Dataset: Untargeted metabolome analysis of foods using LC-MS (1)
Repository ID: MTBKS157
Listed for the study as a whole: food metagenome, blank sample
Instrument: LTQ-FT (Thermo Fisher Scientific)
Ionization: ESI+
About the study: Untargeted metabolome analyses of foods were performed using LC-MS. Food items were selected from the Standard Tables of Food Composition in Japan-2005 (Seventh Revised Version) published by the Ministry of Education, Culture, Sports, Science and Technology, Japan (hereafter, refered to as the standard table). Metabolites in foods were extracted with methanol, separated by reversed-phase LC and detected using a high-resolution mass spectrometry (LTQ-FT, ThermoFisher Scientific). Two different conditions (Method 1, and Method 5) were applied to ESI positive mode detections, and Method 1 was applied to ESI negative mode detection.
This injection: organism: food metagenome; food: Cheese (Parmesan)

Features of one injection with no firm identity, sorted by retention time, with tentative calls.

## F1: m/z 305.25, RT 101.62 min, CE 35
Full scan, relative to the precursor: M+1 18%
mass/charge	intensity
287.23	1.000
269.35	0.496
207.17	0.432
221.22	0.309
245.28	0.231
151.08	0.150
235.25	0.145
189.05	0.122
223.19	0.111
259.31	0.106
Best ion formula, uncertain: C20H33O2+. This spectrum alone may not be enough to confirm it.

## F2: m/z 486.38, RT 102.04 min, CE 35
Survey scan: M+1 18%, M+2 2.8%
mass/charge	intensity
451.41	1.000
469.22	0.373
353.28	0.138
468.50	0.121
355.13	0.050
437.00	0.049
Best ion formula, uncertain: C27H52NO6+. This spectrum alone may not be enough to confirm it.

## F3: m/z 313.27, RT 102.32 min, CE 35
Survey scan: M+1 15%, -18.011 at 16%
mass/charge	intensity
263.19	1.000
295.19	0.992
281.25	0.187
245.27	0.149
Best ion formula, uncertain: C19H37O3+. This spectrum alone may not be enough to confirm it.

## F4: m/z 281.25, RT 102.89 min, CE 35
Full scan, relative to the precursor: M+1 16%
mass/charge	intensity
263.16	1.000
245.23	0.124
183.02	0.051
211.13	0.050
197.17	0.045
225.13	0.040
Best ion formula, uncertain: C18H33O2+. This spectrum alone may not be enough to confirm it.

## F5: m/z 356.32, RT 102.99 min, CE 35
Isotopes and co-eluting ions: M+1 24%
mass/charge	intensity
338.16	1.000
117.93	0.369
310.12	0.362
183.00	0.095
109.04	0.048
Best ion formula, uncertain: C21H42NO3+. This spectrum alone may not be enough to confirm it.

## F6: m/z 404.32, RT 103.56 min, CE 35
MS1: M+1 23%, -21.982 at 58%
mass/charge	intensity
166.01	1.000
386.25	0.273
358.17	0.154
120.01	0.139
Best ion formula, uncertain: C25H42NO3+. This spectrum alone may not be enough to confirm it.

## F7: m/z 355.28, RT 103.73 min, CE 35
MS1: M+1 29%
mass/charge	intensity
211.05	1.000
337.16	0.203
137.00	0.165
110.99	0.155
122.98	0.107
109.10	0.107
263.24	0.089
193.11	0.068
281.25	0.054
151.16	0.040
Best ion formula, uncertain: C21H39O4+. This spectrum alone may not be enough to confirm it.

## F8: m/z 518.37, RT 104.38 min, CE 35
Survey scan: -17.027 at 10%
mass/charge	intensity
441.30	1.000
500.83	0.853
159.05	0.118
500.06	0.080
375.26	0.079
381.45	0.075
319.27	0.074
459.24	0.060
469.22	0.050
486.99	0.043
Best ion formula, uncertain: C27H52NO8+. This spectrum alone may not be enough to confirm it.

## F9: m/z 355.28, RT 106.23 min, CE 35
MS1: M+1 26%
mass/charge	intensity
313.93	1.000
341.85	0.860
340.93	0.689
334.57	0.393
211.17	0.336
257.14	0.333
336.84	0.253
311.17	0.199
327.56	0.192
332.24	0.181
Best ion formula, uncertain: C21H39O4+. This spectrum alone may not be enough to confirm it.
